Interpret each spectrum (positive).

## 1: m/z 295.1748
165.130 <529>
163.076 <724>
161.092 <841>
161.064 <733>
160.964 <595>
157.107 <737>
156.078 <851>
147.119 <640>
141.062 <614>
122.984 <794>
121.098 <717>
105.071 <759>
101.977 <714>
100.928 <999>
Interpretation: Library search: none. No confident formula. Fragments with one fitting formula: 161.092 C6H13N2O3+. Eluted at 1169 s.

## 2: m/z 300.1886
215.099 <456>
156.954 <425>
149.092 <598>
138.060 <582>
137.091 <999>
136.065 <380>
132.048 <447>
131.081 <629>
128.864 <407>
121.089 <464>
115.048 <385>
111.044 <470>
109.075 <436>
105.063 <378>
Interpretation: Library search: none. No confident formula. Fragments with one fitting formula: 149.092 C5H13N2O3+, 131.081 C5H11N2O2+. Eluted at 1174 s.

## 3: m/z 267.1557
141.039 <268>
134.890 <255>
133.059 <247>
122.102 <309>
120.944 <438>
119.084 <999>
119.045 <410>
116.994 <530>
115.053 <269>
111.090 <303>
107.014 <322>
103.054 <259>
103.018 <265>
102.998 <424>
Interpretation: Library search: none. No confident formula. Eluted at 1190 s.

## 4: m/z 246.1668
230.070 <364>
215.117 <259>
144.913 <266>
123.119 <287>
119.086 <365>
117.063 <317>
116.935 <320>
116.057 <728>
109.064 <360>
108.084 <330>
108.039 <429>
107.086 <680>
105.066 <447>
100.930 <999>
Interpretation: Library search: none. No confident formula. Eluted at 1172 s.

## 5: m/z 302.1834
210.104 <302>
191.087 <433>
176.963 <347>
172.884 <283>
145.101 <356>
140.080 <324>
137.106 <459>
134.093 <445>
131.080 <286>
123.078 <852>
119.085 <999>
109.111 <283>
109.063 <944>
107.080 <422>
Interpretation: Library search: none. No confident formula. Fragments with one fitting formula: 145.101 C11H13+. Eluted at 1182 s.

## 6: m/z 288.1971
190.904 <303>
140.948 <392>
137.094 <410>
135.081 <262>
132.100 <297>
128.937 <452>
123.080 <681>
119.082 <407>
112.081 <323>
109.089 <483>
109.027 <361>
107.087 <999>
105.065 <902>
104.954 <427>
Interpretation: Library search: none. No confident formula. Eluted at 1184 s.

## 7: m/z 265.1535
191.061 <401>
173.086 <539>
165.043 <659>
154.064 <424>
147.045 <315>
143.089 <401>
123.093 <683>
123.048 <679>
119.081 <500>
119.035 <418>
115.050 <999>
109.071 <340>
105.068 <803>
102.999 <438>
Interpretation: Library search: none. No confident formula. Fragments with one fitting formula: 115.050 C4H7N2O2+. Eluted at 1183 s.

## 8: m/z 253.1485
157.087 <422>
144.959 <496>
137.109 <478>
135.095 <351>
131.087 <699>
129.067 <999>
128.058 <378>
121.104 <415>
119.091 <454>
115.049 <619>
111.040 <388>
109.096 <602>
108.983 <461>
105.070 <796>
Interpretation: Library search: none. No confident formula. Fragments with one fitting formula: 105.070 C8H9+. Eluted at 1175 s.

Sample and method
Listed for the study as a whole: rat, mouse
Instrument: 6530 QTOF/MS
Preparation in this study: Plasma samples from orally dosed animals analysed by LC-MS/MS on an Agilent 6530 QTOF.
Time: 4 h
Material: plasma
Dataset: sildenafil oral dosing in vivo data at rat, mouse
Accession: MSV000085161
